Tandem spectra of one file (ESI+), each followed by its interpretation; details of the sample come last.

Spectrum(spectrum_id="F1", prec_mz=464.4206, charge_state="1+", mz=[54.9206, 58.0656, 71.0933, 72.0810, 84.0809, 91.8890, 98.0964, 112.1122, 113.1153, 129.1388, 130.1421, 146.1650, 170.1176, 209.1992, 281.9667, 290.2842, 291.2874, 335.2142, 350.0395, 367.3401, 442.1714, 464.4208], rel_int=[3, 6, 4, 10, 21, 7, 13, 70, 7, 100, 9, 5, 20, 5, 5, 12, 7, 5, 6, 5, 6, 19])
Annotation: Formula candidates: C28H54N3O2+ (61% of fragment height). Top candidate: [M+H]+ of C28H53N3O2. Assuming C28H54N3O2+: peaks explained: 170.1176 C9H16NO2+, 129.1388 C7H17N2+, 112.1122 C7H14N+, 84.0809 C5H10N+. Eluted at 3.7 min.

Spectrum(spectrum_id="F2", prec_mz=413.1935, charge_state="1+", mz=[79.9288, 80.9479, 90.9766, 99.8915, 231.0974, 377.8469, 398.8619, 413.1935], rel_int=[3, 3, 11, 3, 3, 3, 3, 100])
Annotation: Ion formula C22H30NaO6+; adduct and structure open. This ion alone may not settle the call. Eluted at 3.7 min.

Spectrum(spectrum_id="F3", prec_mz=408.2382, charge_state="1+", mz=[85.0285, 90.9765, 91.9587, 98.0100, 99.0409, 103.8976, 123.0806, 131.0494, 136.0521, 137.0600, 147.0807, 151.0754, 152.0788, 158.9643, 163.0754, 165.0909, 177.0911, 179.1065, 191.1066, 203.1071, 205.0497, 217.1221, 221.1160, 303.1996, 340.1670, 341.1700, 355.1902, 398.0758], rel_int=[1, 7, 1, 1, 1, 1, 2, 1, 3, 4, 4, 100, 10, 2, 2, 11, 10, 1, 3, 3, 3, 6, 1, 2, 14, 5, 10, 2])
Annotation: Main product ions: 177.0911 C11H13O2+, 165.0909 C10H13O2+, 151.0754 C9H11O2+. Tentatively 2,3-bis[(3,4-dimethoxyphenyl)methyl]butane-1,4-diol, COc1ccc(CC(CO)C(CO)Cc2ccc(OC)c(OC)c2)cc1OC (C22H30O6, [M+NH4]+). Class: Dibenzylbutane lignans. Eluted at 3.7 min.
Possible structures for C22H30O6 [M+NH4]+ (probability): 50% 2,3-bis[(3,4-dimethoxyphenyl)methyl]butane-1,4-diol, COc1ccc(CC(CO)C(CO)Cc2ccc(OC)c(OC)c2)cc1OC; 50% none of these

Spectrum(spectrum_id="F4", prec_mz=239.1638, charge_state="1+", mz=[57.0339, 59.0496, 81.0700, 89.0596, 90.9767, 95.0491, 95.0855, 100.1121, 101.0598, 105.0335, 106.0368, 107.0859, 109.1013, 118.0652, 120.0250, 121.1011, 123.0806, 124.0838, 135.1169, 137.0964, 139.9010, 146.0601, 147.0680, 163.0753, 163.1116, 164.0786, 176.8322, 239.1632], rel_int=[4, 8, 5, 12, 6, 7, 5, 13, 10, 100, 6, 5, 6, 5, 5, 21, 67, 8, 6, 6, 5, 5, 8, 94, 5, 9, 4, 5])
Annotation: Ion formula probably C14H23O3+. Eluted at 3.8 min.
Possible structures for C14H22O3 [M+H]+ (probability): 10% 2-[(3S,4R)-4-methyl-2-oxo-3-(3-oxobutyl)cyclohexyl]propanal, CC(=O)CCC1C(=O)C(C(C)C=O)CCC1C; 6% 2,6-dimethyl-2,6-bis(2-oxopropyl)cyclohexan-1-one, CC(=O)CC1(C)CCCC(C)(CC(C)=O)C1=O; 84% none of these

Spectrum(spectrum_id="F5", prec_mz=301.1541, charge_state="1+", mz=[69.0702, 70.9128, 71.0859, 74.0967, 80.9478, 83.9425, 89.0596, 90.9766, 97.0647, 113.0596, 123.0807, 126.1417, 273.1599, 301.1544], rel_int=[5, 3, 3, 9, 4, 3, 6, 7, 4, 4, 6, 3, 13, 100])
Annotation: Mass differences fit CO to 273.1599. Ion formula C17H21N2O3+; adduct and structure open. This scan alone may not settle the call. Eluted at 4.1 min.

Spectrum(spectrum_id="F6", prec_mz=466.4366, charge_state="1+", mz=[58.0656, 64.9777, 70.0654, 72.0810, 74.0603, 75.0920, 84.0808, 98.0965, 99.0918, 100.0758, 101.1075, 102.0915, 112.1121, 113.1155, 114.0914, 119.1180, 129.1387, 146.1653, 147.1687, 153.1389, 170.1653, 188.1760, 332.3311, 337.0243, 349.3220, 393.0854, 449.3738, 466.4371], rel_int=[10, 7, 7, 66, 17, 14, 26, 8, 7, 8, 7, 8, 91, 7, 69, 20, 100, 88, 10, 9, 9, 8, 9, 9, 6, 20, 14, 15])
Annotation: Low-mass fragments fit 146.1653 C7H20N3+, 129.1387 C7H17N2+, 112.1121 C7H14N+. Formula candidates: C28H56N3O2+ (85% of fragment height). Top candidate: [M+H]+ of C28H55N3O2. Eluted at 4.3 min.

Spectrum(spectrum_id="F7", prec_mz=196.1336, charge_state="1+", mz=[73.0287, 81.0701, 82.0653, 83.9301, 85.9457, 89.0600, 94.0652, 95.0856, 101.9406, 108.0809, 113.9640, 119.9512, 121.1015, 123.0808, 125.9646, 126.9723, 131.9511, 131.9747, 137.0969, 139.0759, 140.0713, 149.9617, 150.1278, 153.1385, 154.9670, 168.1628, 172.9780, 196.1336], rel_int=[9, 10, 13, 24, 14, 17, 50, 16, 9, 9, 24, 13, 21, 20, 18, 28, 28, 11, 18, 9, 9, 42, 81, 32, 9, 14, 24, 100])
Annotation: Mass differences fit CH2O2 to 150.1278, C4H8 to 140.0713, C2H5NO2 to 121.1015. Fragments: 150.1278 C10H16N+, 121.1015 C9H13+, 94.0652 C6H8N+. Ion formula probably C11H18NO2+. Eluted at 4.4 min.

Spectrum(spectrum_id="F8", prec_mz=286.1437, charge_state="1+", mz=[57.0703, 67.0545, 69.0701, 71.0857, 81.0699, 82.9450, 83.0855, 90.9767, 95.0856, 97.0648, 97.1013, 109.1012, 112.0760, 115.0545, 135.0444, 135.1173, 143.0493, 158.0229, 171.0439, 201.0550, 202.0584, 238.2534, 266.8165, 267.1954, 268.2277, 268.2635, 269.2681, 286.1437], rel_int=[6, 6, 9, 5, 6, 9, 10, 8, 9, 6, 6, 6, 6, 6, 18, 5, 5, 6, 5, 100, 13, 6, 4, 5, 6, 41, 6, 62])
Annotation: Ion formula C17H20NO3+; adduct and structure open. This scan alone may not settle the call. Eluted at 4.6 min.

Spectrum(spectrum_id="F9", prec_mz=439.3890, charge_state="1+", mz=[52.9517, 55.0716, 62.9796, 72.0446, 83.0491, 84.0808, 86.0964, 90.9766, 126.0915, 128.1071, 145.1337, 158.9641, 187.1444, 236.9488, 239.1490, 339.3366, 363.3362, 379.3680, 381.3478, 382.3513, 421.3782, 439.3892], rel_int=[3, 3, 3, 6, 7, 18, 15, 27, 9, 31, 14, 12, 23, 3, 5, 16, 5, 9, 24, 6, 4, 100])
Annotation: Mass differences fit H2O to 421.3782, C2H4O2 to 379.3680. Fragment formulas: 381.3478 C23H45N2O2+, 128.1071 C7H14NO+. Ion formula probably C26H51N2O3+. Eluted at 4.6 min.

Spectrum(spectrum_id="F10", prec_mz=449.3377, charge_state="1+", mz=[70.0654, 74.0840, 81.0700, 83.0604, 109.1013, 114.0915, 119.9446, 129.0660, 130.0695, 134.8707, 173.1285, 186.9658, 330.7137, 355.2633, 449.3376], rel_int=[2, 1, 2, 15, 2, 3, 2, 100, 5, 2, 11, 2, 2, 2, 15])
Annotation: Low-mass fragments fit 173.1285 C8H17N2O2+, 129.0660 C5H9N2O2+, 83.0604 C4H7N2+. Formula candidates: C26H45N2O4+ (77% of fragment height). Top candidate: [M+H]+ of C26H44N2O4. Eluted at 5.0 min.

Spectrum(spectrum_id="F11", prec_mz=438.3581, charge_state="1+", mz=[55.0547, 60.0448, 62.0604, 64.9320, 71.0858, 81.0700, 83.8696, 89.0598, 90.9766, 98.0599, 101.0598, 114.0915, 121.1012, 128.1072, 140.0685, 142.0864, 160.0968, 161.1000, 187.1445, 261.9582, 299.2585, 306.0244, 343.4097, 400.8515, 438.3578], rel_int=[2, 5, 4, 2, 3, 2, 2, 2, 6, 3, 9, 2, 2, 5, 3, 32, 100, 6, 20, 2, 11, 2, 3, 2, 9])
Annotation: Likely formula C26H47NO4 ([M+H]+, ion C26H48NO4+). Eluted at 5.1 min.

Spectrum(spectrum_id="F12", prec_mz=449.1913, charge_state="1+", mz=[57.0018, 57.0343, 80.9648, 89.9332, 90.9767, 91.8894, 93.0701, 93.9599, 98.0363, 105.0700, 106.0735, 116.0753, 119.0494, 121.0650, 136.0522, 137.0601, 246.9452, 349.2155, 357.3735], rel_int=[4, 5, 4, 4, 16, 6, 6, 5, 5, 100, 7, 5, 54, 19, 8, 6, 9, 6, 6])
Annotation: Low-mass fragments fit 137.0601 C8H9O2+, 121.0650 C8H9O+, 105.0700 C8H9+. Formula candidates: C22H29N2O8+ (56% of fragment height). Eluted at 5.4 min.

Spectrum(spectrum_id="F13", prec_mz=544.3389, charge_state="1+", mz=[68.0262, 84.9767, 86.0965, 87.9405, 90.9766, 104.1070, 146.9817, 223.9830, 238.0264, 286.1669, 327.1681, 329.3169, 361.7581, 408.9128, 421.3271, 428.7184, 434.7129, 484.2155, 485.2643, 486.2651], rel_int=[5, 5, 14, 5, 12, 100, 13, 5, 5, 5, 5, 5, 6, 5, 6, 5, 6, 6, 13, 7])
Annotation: A weak lead: LPC 18:1, C26H52NO7P, [M+Na]+. Eluted at 5.4 min.

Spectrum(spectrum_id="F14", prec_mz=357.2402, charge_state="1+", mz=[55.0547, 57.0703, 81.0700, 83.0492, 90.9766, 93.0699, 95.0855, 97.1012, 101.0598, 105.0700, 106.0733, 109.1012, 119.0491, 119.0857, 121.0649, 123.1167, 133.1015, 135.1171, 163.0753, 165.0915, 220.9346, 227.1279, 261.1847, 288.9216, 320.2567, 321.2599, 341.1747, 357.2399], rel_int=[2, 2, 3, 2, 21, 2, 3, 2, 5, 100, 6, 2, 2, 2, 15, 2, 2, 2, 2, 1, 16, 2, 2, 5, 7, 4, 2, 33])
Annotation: Ion formula probably C21H34NaO3+. Possibly formed in the source. Eluted at 5.6 min.

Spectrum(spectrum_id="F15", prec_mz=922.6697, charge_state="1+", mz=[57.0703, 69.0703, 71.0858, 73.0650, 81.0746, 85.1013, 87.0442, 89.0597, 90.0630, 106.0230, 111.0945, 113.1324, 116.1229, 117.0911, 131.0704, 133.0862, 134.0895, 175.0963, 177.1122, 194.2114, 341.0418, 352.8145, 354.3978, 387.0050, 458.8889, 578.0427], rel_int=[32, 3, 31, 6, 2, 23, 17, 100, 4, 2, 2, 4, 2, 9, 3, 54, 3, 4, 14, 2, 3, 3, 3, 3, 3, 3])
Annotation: [M+NH4]+ of C45H92O17; a weak lead is CCCCCCCCCCCCCOCCOCCOCCOCCOCCOCCOCCOCCOCCOCCOCCOCCOCCOCCOCCOCCO or something close to it. Eluted at 6.0 min.
Possible structures for C45H92O17 [M+NH4]+ (probability): 33% CCCCCCCCCCCCCOCCOCCOCCOCCOCCOCCOCCOCCOCCOCCOCCOCCOCCOCCOCCOCCO; 9% CC(C)CCCCCCCCCCOCCOCCOCCOCCOCCOCCOCCOCCOCCOCCOCCOCCOCCOCCOCCOCCO; 58% none of these

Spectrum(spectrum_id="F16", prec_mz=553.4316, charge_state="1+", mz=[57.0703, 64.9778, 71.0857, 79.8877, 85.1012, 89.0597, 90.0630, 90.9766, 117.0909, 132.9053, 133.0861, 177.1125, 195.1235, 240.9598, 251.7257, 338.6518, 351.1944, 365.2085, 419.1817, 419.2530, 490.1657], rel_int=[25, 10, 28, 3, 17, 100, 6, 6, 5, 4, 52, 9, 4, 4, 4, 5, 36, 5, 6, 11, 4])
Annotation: Ion formula probably C29H61O9+. Eluted at 6.2 min.
Possible structures for C29H60O9 [M+H]+ (probability): 22% CCCCCCCCCCCCCOCCOCCOCCOCCOCCOCCOCCOCCO; 78% none of these

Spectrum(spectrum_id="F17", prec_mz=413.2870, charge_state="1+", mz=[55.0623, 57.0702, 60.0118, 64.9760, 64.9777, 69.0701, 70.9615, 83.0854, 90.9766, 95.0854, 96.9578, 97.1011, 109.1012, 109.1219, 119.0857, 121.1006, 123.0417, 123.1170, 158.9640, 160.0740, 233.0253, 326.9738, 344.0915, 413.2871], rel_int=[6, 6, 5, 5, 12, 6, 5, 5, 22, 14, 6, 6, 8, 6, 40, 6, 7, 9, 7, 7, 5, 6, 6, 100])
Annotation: Low-mass fragments fit 123.1170 C9H15+, 119.0857 C9H11+, 95.0854 C7H11+. Eluted at 6.3 min.

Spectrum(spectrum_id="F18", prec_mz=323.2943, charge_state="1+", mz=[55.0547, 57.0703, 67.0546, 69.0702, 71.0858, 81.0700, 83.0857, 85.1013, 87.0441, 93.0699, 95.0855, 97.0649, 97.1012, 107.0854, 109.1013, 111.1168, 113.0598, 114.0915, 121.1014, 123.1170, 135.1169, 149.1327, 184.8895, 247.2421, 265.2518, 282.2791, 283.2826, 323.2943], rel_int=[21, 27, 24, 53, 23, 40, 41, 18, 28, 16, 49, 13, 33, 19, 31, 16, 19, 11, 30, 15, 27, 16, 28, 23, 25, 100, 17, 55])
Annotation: Ion formula probably C21H39O2+. Eluted at 6.6 min.

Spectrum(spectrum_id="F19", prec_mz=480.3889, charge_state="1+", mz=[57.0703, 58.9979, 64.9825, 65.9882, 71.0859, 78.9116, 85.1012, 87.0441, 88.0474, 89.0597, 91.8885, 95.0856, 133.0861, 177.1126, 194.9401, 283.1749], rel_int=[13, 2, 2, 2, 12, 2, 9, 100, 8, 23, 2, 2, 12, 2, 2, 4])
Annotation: Fragments: 87.0441 C4H7O2+, 57.0703 C4H9+. [M+NH4]+ of C25H50O7; a weak lead is CCCCCCCCCCCCCOCCOCCOCCOCCOCCOC(C)=O or something close to it. Eluted at 6.6 min.
Possible structures for C25H50O7 [M+NH4]+ (probability): 68% CCCCCCCCCCCCCOCCOCCOCCOCCOCCOC(C)=O; 32% none of these

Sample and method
Organism: Homo sapiens
MS platform: Q Exactive
Clinical group: schizophrenia
Method: positive mode, Q Exactive
Material: stool
Study: Schizophrenia and aging study
Repository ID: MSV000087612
